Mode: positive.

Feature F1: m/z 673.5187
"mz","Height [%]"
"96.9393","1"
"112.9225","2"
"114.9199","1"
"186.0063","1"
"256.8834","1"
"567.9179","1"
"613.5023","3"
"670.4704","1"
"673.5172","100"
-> Reads as inorganic or metal-containing ion. (p = 0.65). tR 0.2 min.

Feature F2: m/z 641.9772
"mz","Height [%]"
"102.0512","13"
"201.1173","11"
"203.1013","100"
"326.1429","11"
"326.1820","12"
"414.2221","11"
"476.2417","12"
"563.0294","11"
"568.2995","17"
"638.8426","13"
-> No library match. No confident formula. tR 3.0 min.

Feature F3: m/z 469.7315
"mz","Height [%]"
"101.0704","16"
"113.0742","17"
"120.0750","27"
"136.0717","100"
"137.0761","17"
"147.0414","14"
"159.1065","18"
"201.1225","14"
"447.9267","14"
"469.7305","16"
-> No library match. No confident formula. Fragments with one fitting formula: 101.0704 C4H9N2O+. tR 3.1 min.

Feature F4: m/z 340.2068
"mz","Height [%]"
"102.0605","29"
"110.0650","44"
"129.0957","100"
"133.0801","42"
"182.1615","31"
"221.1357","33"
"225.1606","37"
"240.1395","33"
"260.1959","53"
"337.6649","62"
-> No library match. No confident formula. tR 3.5 min.

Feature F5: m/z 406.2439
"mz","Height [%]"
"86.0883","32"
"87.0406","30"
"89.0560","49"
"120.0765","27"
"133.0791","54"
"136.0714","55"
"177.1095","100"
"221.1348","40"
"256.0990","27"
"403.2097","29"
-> Best ion formula, uncertain: C20H32N5O4+. tR 3.7 min.

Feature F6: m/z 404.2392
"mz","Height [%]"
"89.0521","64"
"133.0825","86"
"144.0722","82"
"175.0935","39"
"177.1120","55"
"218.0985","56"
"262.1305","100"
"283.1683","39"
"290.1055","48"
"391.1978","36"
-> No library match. No confident formula. tR 3.7 min.

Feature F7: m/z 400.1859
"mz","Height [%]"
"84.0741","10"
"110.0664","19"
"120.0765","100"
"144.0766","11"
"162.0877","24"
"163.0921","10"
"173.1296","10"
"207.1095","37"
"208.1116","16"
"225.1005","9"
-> C21H26N3O5+; most likely C21H25N3O5 as [M+H]+. No structure assigned. (p = 0.83). tR 3.8 min.
Chance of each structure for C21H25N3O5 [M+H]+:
Ser-Phe-Phe, NC(CO)C(=O)NC(Cc1ccccc1)C(=O)NC(Cc1ccccc1)C(=O)O 0.21
Phe-Ser-Phe, NC(Cc1ccccc1)C(=O)NC(CO)C(=O)NC(Cc1ccccc1)C(=O)O 0.12
Phe-Phe-Ser, NC(Cc1ccccc1)C(=O)NC(Cc1ccccc1)C(=O)NC(CO)C(=O)O 0.06
Ala-Tyr-Phe, CC(N)C(=O)NC(Cc1ccc(O)cc1)C(=O)NC(Cc1ccccc1)C(=O)O 0.03
NCC(O)C(=O)NC(Cc1ccccc1)C(=O)NC(Cc1ccccc1)C(=O)O 0.03
other 0.55
Peak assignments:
m/z 120.0765 C3H10N3O2+
m/z 144.0766 C5H10N3O2+
m/z 162.0877 C5H12N3O3+

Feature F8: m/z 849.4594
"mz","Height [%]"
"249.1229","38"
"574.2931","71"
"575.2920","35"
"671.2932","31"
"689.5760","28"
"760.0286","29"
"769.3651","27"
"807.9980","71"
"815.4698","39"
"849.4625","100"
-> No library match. No confident formula. Precursor loses H2S to 815.4698. tR 4.4 min.

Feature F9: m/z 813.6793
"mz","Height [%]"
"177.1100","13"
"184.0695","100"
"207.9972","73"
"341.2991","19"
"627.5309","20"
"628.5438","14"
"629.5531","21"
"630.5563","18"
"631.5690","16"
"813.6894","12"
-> Best ion formula, uncertain: C47H94N2O6P+. A better scan would help confirm this. tR 5.9 min.

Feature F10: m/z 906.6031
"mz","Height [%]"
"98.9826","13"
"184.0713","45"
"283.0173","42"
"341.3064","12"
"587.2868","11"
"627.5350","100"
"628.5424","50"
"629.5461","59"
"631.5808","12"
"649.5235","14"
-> Best ion formula, uncertain: C47H89NO13P+. (p = 0.75). tR 8.0 min.
Peak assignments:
m/z 341.3064 C24H39N+•
m/z 631.5808 C45H75O+
m/z 649.5235 C36H73O9+

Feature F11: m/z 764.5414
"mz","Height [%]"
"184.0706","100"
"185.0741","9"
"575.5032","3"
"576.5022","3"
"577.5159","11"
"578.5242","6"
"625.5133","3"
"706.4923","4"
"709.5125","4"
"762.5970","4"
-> Best ion formula, uncertain: C40H79NO10P+. This spectrum alone may not be enough to confirm it. tR 8.0 min.

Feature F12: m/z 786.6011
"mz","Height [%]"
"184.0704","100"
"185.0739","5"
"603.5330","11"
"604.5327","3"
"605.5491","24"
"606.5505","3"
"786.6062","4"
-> The ion is C44H85NO8P+. tR 8.0 min.

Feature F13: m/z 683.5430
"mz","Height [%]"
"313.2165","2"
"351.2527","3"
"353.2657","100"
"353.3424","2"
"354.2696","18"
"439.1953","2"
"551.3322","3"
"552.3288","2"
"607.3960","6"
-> The ion is C38H76NaO8+. A better scan would help confirm this. (p = 0.95). tR 8.2 min.
Peak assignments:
m/z 353.2657 C19H38NaO4+

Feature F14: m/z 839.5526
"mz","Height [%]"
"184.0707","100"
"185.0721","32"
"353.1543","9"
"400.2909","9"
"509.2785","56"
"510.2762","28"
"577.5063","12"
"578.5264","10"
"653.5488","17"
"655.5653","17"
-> Best ion formula, uncertain: C45H80N2O10P+. tR 8.2 min.

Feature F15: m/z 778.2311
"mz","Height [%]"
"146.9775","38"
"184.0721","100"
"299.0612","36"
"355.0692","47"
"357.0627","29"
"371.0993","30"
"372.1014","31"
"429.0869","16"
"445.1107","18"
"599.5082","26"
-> Reads as siloxane background ion. A better scan would help confirm this. (p = 0.89). tR 10.7 min.

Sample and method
Organism or sample type: Homo sapiens
Mass spectrometer: maXis
Preparation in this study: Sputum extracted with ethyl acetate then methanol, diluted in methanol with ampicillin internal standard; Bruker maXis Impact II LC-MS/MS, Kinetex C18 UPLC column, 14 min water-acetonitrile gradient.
Run details: method: Bruker maXis Impact II, C18 reversed-phase LC-MS/MS; clinical group: cystic fibrosis; extract: ethyl acetate and methanol; material: sputum
Dataset: Longitudinal CF Sputum Samples
